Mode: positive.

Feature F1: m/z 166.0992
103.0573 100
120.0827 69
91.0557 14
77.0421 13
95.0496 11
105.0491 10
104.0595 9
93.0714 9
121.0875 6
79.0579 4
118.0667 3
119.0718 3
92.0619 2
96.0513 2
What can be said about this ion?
Tentative composition C8H12N3O+. This scan alone may not settle the call. Some main peaks are unassigned, so the spectrum may be mixed. Observed at 41 s.

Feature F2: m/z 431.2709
217.1211 100 C14H17O2+
188.0730 58
86.0979 21 C5H12N+
218.1261 16
244.1276 13 C10H18N3O4+
146.0638 13
187.1446 12 C9H19N2O2+
332.1460 10
171.1151 9 C13H15+
70.0657 8 C4H8N+
334.1650 8
129.8736 7
120.0712 7
207.0559 7 C13H7N2O+
225.0548 7 C14H9O3+
254.1528 7
154.0858 6 C8H12NO2+
247.1031 6
Which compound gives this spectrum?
Tentative composition C23H35N4O4+. The call may need more than this one scan. (p = 0.55). Observed at 106 s.
Possible structures for C23H34N4O4 [M+H]+ (probability): CCC(C)C(NC(=O)C(N)Cc1c[nH]c2ccccc12)C(=O)NC(CC(C)C)C(=O)O 7% | CCC(C)C(NC(=O)C(CC(C)C)NC(=O)C(N)Cc1c[nH]c2ccccc12)C(=O)O 6% | CCC(C)C(NC(=O)C(NC(=O)C(N)Cc1c[nH]c2ccccc12)C(C)CC)C(=O)O 5% | CC(C)CC(NC(=O)C(CC(C)C)NC(=O)C(N)Cc1c[nH]c2ccccc12)C(=O)O 5% | none of these 77%

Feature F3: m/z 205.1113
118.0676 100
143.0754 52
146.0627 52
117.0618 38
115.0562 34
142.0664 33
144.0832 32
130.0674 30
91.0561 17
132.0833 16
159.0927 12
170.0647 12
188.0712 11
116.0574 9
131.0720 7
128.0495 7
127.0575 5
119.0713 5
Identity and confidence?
Likely calcium adduct ion: CaC6H19N3O2+. (p = 0.71). Observed at 109 s.

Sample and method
Organism: Pseudomonas aeruginosa
Mass spectrometer: microTOF LC
Sample: genotype: transposon insertion mutant from library; strain: PA14; extract: ethyl acetate/methanol
Project: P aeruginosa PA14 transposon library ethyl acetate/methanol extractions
